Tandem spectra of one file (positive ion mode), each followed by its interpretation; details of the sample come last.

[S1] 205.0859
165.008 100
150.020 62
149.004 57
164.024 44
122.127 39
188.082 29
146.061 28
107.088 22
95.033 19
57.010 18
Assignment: Best ion formula, uncertain: C12H13O3+. Some main peaks are unassigned, so the spectrum may be mixed. Retention 13.1 min.

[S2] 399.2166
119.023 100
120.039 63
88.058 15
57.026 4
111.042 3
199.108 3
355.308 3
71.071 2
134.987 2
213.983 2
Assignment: Best ion formula, uncertain: C24H31O5+. This scan alone may not settle the call. Some main peaks are unassigned, so the spectrum may be mixed. Retention 13.0 min.

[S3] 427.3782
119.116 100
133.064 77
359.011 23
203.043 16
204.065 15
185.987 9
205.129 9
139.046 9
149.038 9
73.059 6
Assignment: Ion formula C26H51O4+; adduct and structure open. This scan alone may not settle the call. Some main peaks are unassigned, so the spectrum may be mixed. Retention 13.1 min.

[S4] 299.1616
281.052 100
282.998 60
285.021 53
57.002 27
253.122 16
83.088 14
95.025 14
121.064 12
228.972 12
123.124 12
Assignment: Reads as siloxane background ion. This scan alone may not settle the call. (p = 0.93). Retention 13.1 min.

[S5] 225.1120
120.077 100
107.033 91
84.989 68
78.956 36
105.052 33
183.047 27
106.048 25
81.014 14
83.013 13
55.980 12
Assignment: Best ion formula, uncertain: C12H17O4+. Some main peaks are unassigned, so the spectrum may be mixed. Retention 13.1 min.

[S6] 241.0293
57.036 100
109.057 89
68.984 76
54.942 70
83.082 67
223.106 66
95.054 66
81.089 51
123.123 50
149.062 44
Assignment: Best ion formula, uncertain: C12H10NaO2S+. Another ion of the same compound would help confirm this. Some main peaks are unassigned, so the spectrum may be mixed. Retention 13.1 min.

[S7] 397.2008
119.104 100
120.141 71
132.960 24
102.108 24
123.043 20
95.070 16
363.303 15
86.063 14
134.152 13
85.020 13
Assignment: Ion formula C24H29O5+; adduct and structure open. This scan alone may not settle the call. Some main peaks are unassigned, so the spectrum may be mixed. Retention 13.0 min.

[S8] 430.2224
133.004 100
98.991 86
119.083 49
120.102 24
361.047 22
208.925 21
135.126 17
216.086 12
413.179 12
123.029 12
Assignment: Best ion formula, uncertain: C24H32NO6+. This scan alone may not settle the call. Some main peaks are unassigned, so the spectrum may be mixed. Retention 13.0 min.

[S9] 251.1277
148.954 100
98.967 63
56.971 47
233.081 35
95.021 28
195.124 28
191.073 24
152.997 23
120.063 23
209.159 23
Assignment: Best ion formula, uncertain: C14H19O4+. Some main peaks are unassigned, so the spectrum may be mixed. Retention 13.0 min.

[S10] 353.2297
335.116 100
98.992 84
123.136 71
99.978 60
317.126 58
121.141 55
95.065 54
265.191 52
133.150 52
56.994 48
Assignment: Unassigned. Retention 13.0 min.

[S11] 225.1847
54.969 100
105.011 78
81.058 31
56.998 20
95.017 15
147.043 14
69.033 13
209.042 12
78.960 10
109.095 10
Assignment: Unassigned. Retention 13.0 min.

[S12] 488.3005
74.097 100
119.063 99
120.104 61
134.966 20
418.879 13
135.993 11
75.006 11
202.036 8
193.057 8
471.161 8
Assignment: Best ion formula, uncertain: C28H42NO6+. Some main peaks are unassigned, so the spectrum may be mixed. Retention 13.0 min.

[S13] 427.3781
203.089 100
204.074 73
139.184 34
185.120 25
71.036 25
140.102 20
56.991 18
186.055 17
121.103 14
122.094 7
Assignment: Ion formula C26H51O4+; adduct and structure open. This scan alone may not settle the call. Some main peaks are unassigned, so the spectrum may be mixed. Retention 13.0 min.

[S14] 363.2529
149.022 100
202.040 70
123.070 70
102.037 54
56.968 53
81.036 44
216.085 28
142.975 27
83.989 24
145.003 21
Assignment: Best ion formula, uncertain: C22H35O4+. Some main peaks are unassigned, so the spectrum may be mixed. Retention 13.0 min.

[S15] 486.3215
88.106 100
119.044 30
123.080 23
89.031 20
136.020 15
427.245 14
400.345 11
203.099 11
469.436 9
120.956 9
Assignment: Best ion formula, uncertain: C29H44NO5+. Some main peaks are unassigned, so the spectrum may be mixed. Retention 13.0 min.

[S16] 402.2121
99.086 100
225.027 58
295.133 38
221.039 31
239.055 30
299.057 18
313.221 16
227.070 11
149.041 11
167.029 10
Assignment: Best ion formula, uncertain: C19H32NO8+. This scan alone may not settle the call. Some main peaks are unassigned, so the spectrum may be mixed. Retention 13.0 min.

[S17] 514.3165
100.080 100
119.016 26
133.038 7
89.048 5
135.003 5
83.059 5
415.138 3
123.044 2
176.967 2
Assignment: Best ion formula, uncertain: C30H44NO6+. This scan alone may not settle the call. Some main peaks are unassigned, so the spectrum may be mixed. Retention 13.1 min.

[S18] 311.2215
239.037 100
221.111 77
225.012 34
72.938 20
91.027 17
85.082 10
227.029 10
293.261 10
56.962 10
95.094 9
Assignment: Reads as siloxane background ion. This scan alone may not settle the call. (p = 0.93). Retention 13.0 min.

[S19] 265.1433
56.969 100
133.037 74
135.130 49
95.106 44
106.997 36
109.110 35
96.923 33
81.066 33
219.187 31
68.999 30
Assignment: Unknown. Retention 13.1 min.

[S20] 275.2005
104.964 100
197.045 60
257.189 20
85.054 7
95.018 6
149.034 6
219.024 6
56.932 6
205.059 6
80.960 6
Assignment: Best ion formula, uncertain: C18H27O2+. Some main peaks are unassigned, so the spectrum may be mixed. Retention 13.0 min.

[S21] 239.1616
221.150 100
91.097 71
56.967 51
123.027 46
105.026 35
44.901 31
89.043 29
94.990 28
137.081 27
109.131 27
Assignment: Neutral losses: H2O to 221.150. Retention 13.0 min.

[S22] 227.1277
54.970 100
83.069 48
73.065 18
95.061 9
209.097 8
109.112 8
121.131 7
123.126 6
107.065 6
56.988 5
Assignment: Ion formula C12H19O4+; adduct and structure open. This scan alone may not settle the call. Retention 13.0 min.

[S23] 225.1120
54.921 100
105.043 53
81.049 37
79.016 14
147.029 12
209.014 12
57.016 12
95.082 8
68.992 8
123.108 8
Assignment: Best ion formula, uncertain: C12H17O4+. This scan alone may not settle the call. Retention 13.0 min.

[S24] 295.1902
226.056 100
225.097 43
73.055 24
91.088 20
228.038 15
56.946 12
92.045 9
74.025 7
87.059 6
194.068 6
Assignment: Reads as siloxane background ion. This scan alone may not settle the call. (p = 0.93). Retention 13.0 min.

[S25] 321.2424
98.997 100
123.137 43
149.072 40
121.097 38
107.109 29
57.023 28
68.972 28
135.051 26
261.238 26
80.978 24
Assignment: Best ion formula, uncertain: C20H33O3+. Retention 13.0 min.

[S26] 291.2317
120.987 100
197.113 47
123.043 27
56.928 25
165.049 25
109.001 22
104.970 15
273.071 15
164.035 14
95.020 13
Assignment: Best ion formula, uncertain: C19H31O2+. Some main peaks are unassigned, so the spectrum may be mixed. Retention 13.0 min.

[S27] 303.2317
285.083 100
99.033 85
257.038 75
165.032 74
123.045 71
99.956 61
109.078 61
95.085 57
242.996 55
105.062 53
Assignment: Best ion formula, uncertain: C20H31O2+. Retention 13.0 min.

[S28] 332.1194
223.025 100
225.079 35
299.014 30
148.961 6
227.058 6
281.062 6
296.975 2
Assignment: Reads as siloxane background ion. This scan alone may not settle the call. (p = 0.93). Retention 13.0 min.

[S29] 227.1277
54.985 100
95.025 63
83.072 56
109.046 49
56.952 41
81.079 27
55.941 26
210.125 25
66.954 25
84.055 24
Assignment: Ion formula C12H19O4+; adduct and structure open. This scan alone may not settle the call. Some main peaks are unassigned, so the spectrum may be mixed. Retention 13.1 min.

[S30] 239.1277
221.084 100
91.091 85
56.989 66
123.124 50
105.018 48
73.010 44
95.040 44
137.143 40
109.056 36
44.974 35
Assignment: Best ion formula, uncertain: C13H19O4+. Another ion of the same compound would help confirm this. Some main peaks are unassigned, so the spectrum may be mixed. Retention 13.1 min.

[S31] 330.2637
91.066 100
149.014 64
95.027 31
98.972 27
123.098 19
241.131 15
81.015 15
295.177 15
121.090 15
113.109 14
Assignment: Best ion formula, uncertain: C18H36NO4+. Some main peaks are unassigned, so the spectrum may be mixed. Retention 13.0 min.

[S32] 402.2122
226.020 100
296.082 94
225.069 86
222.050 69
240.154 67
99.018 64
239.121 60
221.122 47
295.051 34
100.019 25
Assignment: Best ion formula, uncertain: C19H32NO8+. This scan alone may not settle the call. Some main peaks are unassigned, so the spectrum may be mixed. Retention 13.1 min.

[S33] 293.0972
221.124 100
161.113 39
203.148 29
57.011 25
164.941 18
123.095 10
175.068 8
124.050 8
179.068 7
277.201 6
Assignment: Ion formula C19H14FO2+; adduct and structure open. This scan alone may not settle the call. Some main peaks are unassigned, so the spectrum may be mixed. Retention 13.0 min.

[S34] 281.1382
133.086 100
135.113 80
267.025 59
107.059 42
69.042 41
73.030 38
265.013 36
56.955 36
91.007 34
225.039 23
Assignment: Best ion formula, uncertain: C15H21O5+. Some main peaks are unassigned, so the spectrum may be mixed. Retention 13.1 min.

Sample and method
Sample origin: Homo sapiens
MS platform: Orbitrap Eclipse
Preparation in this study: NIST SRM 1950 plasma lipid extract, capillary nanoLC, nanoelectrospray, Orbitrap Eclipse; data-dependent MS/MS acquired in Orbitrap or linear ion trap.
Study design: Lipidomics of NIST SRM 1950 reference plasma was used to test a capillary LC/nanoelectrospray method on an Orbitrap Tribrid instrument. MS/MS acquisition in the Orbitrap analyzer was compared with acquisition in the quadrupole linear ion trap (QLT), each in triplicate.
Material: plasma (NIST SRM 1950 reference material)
Method: MS/MS in quadrupole linear ion trap
Project: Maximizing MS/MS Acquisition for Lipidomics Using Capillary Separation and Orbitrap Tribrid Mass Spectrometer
Keywords: lipidomics, nanoLC, tribrid instrument
